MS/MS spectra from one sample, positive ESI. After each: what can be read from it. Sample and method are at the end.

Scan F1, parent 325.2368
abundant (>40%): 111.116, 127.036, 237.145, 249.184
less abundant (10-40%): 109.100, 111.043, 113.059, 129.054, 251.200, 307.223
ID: Small ions: 129.054 C6H9O3+, 113.059 C6H9O2+, 111.116 C8H15+, 111.043 C6H7O2+. Formula: undetermined. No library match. Observed at 1027 s.

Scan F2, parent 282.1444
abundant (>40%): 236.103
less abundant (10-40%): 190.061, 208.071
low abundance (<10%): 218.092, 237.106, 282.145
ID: Tentatively CCOC(=O)C(=CNc1cc(C)nn1C)C(=O)OCC (C13H19N3O4, [M+H]+). Confidence 0.52. Observed at 1036 s.
Chance of each structure for C13H19N3O4 [M+H]+: 0.52 CCOC(=O)C(=CNc1cc(C)nn1C)C(=O)OCC | 0.06 CCOC(=O)C(=CNc1ccnn1CC)C(=O)OCC | 0.05 CCOC(=O)Nc1cc(NC(=O)OCC)c(C)nc1C | 0.37 something else
Peak formulas, by exact mass: 208.071: C9H10N3O3+ (C4H10O lost) | 218.092: C11H12N3O2+ (C2H8O2 lost) | 236.103: C11H14N3O3+ (C2H6O lost) | 282.145: C13H20N3O4+ precursor

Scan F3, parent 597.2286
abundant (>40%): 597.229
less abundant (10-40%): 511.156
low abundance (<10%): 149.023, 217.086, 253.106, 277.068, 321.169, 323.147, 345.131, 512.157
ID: Ion C30H38NaO11+, likely [M+Na]+ of C30H38O11; structure open. This ion alone may not settle the call. Confidence 0.79. Observed at 1044 s.
Peak formulas, by exact mass: 149.023: C8H5O3+ | 217.086: C13H13O3+ | 253.106: C13H17O5+ | 277.068: C12H14NaO6+ | 321.169: C18H25O5+ | 323.147: C17H23O6+ | 345.131: C17H22NaO6+ | 511.156: C25H28NaO10+ (C5H10O lost) | 597.229: C30H38NaO11+ precursor

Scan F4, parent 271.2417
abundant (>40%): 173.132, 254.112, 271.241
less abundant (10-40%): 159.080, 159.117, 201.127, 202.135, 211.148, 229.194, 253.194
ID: Composition C20H31+; not identified further. Observed at 1052 s.

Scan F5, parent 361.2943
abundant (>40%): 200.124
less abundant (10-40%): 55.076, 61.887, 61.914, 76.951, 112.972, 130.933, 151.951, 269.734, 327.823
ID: Best ion formula, uncertain: C20H41O5+. A better scan would help confirm this. Observed at 1077 s.

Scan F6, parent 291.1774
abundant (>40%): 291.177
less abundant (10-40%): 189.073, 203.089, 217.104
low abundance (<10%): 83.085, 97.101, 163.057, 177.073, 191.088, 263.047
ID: Best ion formula, uncertain: C18H27OS+. Confidence 0.82. Observed at 1083 s.
Peak formulas, by exact mass: 83.085: C6H11+ | 97.101: C7H13+ (C11H14OS lost) | 163.057: C10H11S+ (C8H16O lost) | 177.073: C11H13S+ (C7H14O lost) | 189.073: C12H13S+ (C6H14O lost) | 191.088: C12H15S+ (C6H12O lost) | 203.089: C13H15S+ (C5H12O lost) | 217.104: C14H17S+ (C4H10O lost) | 291.177: C18H27OS+ precursor

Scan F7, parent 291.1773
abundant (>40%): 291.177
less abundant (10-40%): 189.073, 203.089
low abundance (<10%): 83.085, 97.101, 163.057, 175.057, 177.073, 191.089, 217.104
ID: Best ion formula, uncertain: C18H27OS+. Confidence 0.82. Observed at 1085 s.
Peak formulas, by exact mass: 83.085: C6H11+ | 97.101: C7H13+ (C11H14OS lost) | 163.057: C10H11S+ (C8H16O lost) | 175.057: C11H11S+ (C7H16O lost) | 177.073: C11H13S+ (C7H14O lost) | 189.073: C12H13S+ (C6H14O lost) | 191.089: C12H15S+ (C6H12O lost) | 203.089: C13H15S+ (C5H12O lost) | 217.104: C14H17S+ (C4H10O lost) | 291.177: C18H27OS+ precursor

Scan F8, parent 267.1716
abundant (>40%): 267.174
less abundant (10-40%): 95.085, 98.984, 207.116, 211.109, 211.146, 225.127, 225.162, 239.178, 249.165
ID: Precursor loses CO to 239.178, C4H8 to 211.109. Formula: undetermined. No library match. Observed at 1086 s.

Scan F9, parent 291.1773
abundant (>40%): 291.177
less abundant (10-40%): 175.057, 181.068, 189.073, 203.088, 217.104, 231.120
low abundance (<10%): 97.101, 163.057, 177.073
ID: Best ion formula, uncertain: C18H27OS+. Confidence 0.90. Observed at 1101 s.
Peak formulas, by exact mass: 97.101: C7H13+ (C11H14OS lost) | 163.057: C10H11S+ (C8H16O lost) | 175.057: C11H11S+ (C7H16O lost) | 177.073: C11H13S+ (C7H14O lost) | 181.068: C10H13OS+ (C8H14 lost) | 189.073: C12H13S+ (C6H14O lost) | 203.088: C13H15S+ (C5H12O lost) | 217.104: C14H17S+ (C4H10O lost) | 231.120: C15H19S+ (C3H8O lost) | 291.177: C18H27OS+ precursor

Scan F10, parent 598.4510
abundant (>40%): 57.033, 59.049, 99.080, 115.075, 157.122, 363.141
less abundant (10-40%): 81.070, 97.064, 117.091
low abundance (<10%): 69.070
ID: Ion C30H64NO10+, likely [M+NH4]+ of C30H60O10; structure open. A better scan would help confirm this. Confidence 0.88. Observed at 1108 s.
Chance of each structure for C30H60O10 [M+NH4]+: 0.14 C=CCOCC(C)OCC(C)OCC(C)OCC(C)OCC(C)OCC(C)OCC(C)OCC(C)OCC(C)O (in silico) | 0.04 C=CCOC(C)COC(C)COC(C)COC(C)COC(C)COC(C)COC(C)COC(C)COC(C)CO (in silico) | 0.82 something else
Peak formulas, by exact mass: 57.033: C3H5O+ | 59.049: C3H7O+ | 69.070: C5H9+ | 81.070: C6H9+ | 97.064: C6H9O+ | 99.080: C6H11O+ | 115.075: C6H11O2+ | 117.091: C6H13O2+ | 157.122: C9H17O2+

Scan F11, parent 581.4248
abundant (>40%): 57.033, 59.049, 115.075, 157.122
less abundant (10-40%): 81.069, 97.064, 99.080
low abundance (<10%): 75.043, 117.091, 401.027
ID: Ion C30H61O10+, likely [M+H]+ of C30H60O10; structure open. Confidence 0.73. Observed at 1113 s.
Chance of each structure: 0.09 C=CCOCC(C)OCC(C)OCC(C)OCC(C)OCC(C)OCC(C)OCC(C)OCC(C)OCC(C)O as [M+H]+ (in silico) | 0.09 PPG (10), CC(O)COC(C)COC(C)COC(C)COC(C)COC(C)COC(C)COC(C)COC(C)COC(C)CO as [M+H-H2O]+ | 0.05 C=CCOC(C)COC(C)COC(C)COC(C)COC(C)COC(C)COC(C)COC(C)COC(C)CO as [M+H]+ (in silico) | 0.05 C=CCOCC(C)OCC(C)OCC(C)OCC(C)O as [2M+H]+ | 0.72 something else
Peak formulas, by exact mass: 57.033: C3H5O+ | 59.049: C3H7O+ | 75.043: C3H7O2+ | 81.069: C6H9+ | 97.064: C6H9O+ | 99.080: C6H11O+ | 115.075: C6H11O2+ | 117.091: C6H13O2+ | 157.122: C9H17O2+

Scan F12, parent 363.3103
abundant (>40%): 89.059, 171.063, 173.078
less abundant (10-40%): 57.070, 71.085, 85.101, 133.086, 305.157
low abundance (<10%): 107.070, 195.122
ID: Composition C20H43O5+; not identified further. Observed at 1152 s.

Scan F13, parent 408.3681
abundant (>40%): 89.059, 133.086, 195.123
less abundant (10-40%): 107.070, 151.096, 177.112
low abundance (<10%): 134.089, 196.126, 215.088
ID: [M+NH4]+ of C22H46O5; a weak lead is 2-[2-[2-(2-tetradecoxyethoxy)ethoxy]ethoxy]ethanol, CCCCCCCCCCCCCCOCCOCCOCCOCCO or something close to it. Confidence 0.64. Observed at 1152 s.
Chance of each structure for C22H46O5 [M+NH4]+: 0.64 2-[2-[2-(2-tetradecoxyethoxy)ethoxy]ethoxy]ethanol, CCCCCCCCCCCCCCOCCOCCOCCOCCO | 0.36 something else
Peak formulas, by exact mass: 107.070: C4H11O3+ | 151.096: C6H15O4+ | 195.123: C8H19O5+

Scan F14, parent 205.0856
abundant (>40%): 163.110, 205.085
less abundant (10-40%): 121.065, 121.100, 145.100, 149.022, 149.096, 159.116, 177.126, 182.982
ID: Ion C12H13O3+, likely [M+H]+ of C12H12O3; structure open. Observed at 1155 s.

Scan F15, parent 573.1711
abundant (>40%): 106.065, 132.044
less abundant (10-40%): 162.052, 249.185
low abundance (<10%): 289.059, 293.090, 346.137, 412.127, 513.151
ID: Tentatively O=C(Nc1ccc(Cc2ccc(NC(=O)Nc3ccccc3C(F)(F)F)cc2)cc1)Nc1ccccc1C(F)(F)F (C29H22F6N4O2, [M+H]+). Likely class: Benzene and substituted derivatives. Confidence 0.56. Observed at 1174 s.
Chance of each structure for C29H22F6N4O2 [M+H]+: 0.56 O=C(Nc1ccc(Cc2ccc(NC(=O)Nc3ccccc3C(F)(F)F)cc2)cc1)Nc1ccccc1C(F)(F)F | 0.11 O=C(Nc1ccc(Cc2ccc(NC(=O)Nc3cccc(C(F)(F)F)c3)cc2)cc1)Nc1cccc(C(F)(F)F)c1 | 0.33 something else
Peak formulas, by exact mass: 106.065: C7H8N+ | 132.044: C8H6NO+ | 162.052: C7H7F3N+ | 293.090: C15H12F3N2O+ | 412.127: C22H17F3N3O2+ (C7H6F3N lost)

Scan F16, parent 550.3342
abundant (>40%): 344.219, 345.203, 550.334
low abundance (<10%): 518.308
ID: Ion C28H49NNaO8+, likely [M+Na]+ of C28H49NO8; structure open. Confidence 0.76. Observed at 1175 s.
Peak formulas, by exact mass: 344.219: C19H31NNaO3+ | 345.203: C19H30NaO4+ | 518.308: C27H45NNaO7+ (CH4O lost) | 550.334: C28H49NNaO8+ precursor

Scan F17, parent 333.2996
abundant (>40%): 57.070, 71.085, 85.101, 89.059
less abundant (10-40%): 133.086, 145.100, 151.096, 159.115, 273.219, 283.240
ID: [M+H]+ of C19H40O4; a weak lead is 2-[2-(2-tridecoxyethoxy)ethoxy]ethanol, CCCCCCCCCCCCCOCCOCCOCCO or something close to it. Confidence 0.51. Observed at 1176 s.
Chance of each structure for C19H40O4 [M+H]+: 0.37 2-[2-(2-tridecoxyethoxy)ethoxy]ethanol, CCCCCCCCCCCCCOCCOCCOCCO | 0.63 something else
Peak formulas, by exact mass: 57.070: C4H9+ | 71.085: C5H11+ | 85.101: C6H13+ | 151.096: C6H15O4+ (C13H26 lost)

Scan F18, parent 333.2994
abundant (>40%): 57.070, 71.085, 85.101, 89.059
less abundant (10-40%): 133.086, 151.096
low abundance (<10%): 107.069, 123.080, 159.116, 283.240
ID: [M+H]+ of C19H40O4; a weak lead is 2-[2-(2-tridecoxyethoxy)ethoxy]ethanol, CCCCCCCCCCCCCOCCOCCOCCO or something close to it. Confidence 0.62. Observed at 1178 s.
Chance of each structure for C19H40O4 [M+H]+: 0.62 2-[2-(2-tridecoxyethoxy)ethoxy]ethanol, CCCCCCCCCCCCCOCCOCCOCCO | 0.04 2-[2-[2-(11-methyldodecoxy)ethoxy]ethoxy]ethanol, CC(C)CCCCCCCCCCOCCOCCOCCO | 0.34 something else
Peak formulas, by exact mass: 57.070: C4H9+ | 71.085: C5H11+ | 85.101: C6H13+ | 107.069: C4H11O3+ | 123.080: C8H11O+ | 151.096: C6H15O4+ (C13H26 lost)

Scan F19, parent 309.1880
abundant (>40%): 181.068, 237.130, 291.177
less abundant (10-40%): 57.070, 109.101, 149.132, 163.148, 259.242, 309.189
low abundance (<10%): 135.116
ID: Best ion formula, uncertain: C18H29O2S+. Confidence 0.82. Observed at 1179 s.
Peak formulas, by exact mass: 57.070: C4H9+ | 109.101: C8H13+ | 135.116: C10H15+ (C8H14O2S lost) | 149.132: C11H17+ (C7H12O2S lost) | 163.148: C12H19+ (C6H10O2S lost) | 181.068: C10H13OS+ (C8H16O lost) | 237.130: C14H21OS+ (C4H8O lost) | 291.177: C18H27OS+ (H2O lost) | 309.189: C18H29O2S+ precursor

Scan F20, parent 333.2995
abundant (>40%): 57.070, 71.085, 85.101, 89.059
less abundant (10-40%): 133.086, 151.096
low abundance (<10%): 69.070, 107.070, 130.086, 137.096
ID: [M+H]+ of C19H40O4; a weak lead is 2-[2-(2-tridecoxyethoxy)ethoxy]ethanol, CCCCCCCCCCCCCOCCOCCOCCO or something close to it. Confidence 0.63. Observed at 1185 s.
Chance of each structure for C19H40O4 [M+H]+: 0.63 2-[2-(2-tridecoxyethoxy)ethoxy]ethanol, CCCCCCCCCCCCCOCCOCCOCCO | 0.04 2-[2-[2-(11-methyldodecoxy)ethoxy]ethoxy]ethanol, CC(C)CCCCCCCCCCOCCOCCOCCO | 0.33 something else
Peak formulas, by exact mass: 57.070: C4H9+ | 69.070: C5H9+ | 71.085: C5H11+ | 85.101: C6H13+ | 107.070: C4H11O3+ | 151.096: C6H15O4+ (C13H26 lost)

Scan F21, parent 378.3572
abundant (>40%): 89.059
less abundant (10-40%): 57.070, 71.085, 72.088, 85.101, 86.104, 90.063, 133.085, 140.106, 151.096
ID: [M+NH4]+ of C21H44O4; a weak lead is 2-[2-(2-pentadecoxyethoxy)ethoxy]ethanol, CCCCCCCCCCCCCCCOCCOCCOCCO or something close to it. Confidence 0.50. Observed at 1189 s.
Chance of each structure for C21H44O4 [M+NH4]+: 0.50 2-[2-(2-pentadecoxyethoxy)ethoxy]ethanol, CCCCCCCCCCCCCCCOCCOCCOCCO | 0.50 something else
Peak formulas, by exact mass: 57.070: C4H9+ | 71.085: C5H11+ | 85.101: C6H13+ | 151.096: C6H15O4+

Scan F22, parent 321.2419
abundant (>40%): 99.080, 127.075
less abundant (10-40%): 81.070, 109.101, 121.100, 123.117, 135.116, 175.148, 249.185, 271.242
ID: Ion C20H33O3+, likely [M+H]+ of C20H32O3; structure open. Confidence 0.75. Observed at 1192 s.
Peak formulas, by exact mass: 81.070: C6H9+ | 99.080: C6H11O+ | 109.101: C8H13+ | 121.100: C9H13+ | 123.117: C9H15+ (C11H18O3 lost) | 127.075: C7H11O2+ (C13H22O lost) | 135.116: C10H15+ (C10H18O3 lost) | 175.148: C13H19+ (C7H14O3 lost)

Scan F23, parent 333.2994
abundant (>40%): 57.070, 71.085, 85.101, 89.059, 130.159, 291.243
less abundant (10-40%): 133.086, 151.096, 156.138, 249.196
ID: [M+H]+ of C19H40O4; a weak lead is 2-[2-(2-tridecoxyethoxy)ethoxy]ethanol, CCCCCCCCCCCCCOCCOCCOCCO or something close to it. Likely class: Organooxygen compounds. Confidence 0.51. Observed at 1194 s.
Chance of each structure for C19H40O4 [M+H]+: 0.26 2-[2-(2-tridecoxyethoxy)ethoxy]ethanol, CCCCCCCCCCCCCOCCOCCOCCO | 0.12 2-[2-[2-(11-methyldodecoxy)ethoxy]ethoxy]ethanol, CC(C)CCCCCCCCCCOCCOCCOCCO | 0.62 something else
Peak formulas, by exact mass: 57.070: C4H9+ | 71.085: C5H11+ | 85.101: C6H13+ | 151.096: C6H15O4+ (C13H26 lost)

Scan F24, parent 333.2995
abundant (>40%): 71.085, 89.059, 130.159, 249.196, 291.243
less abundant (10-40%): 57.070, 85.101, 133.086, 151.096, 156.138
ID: Composition C19H41O4+; not identified further. Observed at 1195 s.

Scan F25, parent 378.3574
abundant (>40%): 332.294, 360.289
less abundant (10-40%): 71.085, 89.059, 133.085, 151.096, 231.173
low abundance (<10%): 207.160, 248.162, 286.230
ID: Ion C21H48NO4+, likely [M+NH4]+ of C21H44O4; structure open. Observed at 1198 s.

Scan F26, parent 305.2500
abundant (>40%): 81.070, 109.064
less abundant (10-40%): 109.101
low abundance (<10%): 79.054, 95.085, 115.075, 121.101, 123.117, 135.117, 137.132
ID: Small ions: 95.085 C7H11+, 81.070 C6H9+, 79.054 C6H7+. Candidate ion formulas, none certain: C17H37O2S+ (score 0.13, explains 94%). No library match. Observed at 1198 s.

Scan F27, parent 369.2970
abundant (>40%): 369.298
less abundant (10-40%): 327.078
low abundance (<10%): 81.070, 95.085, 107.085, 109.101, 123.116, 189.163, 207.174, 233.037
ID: Composition C20H42NaO4+; not identified further. This ion alone may not settle the call. Observed at 1214 s.

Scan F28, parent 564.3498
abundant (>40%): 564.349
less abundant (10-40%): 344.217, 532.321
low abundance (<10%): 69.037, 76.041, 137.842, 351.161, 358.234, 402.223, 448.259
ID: Composition C29H51NNaO8+; not identified further. A better scan would help confirm this. Observed at 1215 s.

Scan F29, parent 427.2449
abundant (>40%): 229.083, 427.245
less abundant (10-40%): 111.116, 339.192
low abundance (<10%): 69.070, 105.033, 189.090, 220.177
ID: Ion C24H36NaO5+, likely [M+Na]+ of C24H36O5; structure open. A better scan would help confirm this. Confidence 0.89. Observed at 1226 s.
Chance of each structure for C24H36O5 [M+Na]+: 0.07 CCCCC(CC)COC(=O)c1ccccc1C(=O)OCC(CC)CCC(C)=O (in silico) | 0.04 2-O-octanoyl 1-O-octyl benzene-1,2-dicarboxylate, CCCCCCCCOC(=O)c1ccccc1C(=O)OC(=O)CCCCCCC | 0.89 something else
Peak formulas, by exact mass: 111.116: C8H15+ | 189.090: C12H13O2+ | 229.083: C12H14NaO3+ (C12H22O2 lost) | 339.192: C20H28NaO3+ (C4H8O2 lost) | 427.245: C24H36NaO5+ precursor

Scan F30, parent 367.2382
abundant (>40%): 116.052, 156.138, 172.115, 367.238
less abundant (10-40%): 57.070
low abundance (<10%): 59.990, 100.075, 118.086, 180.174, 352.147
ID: Small ions: 156.138 C9H18NO+, 118.086 C5H12NO2+, 100.075 C5H10NO+, 57.070 C4H9+. Formula: undetermined. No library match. Observed at 1232 s.

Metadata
Mass spectrometer: Q Exactive
Run type: blank
Project: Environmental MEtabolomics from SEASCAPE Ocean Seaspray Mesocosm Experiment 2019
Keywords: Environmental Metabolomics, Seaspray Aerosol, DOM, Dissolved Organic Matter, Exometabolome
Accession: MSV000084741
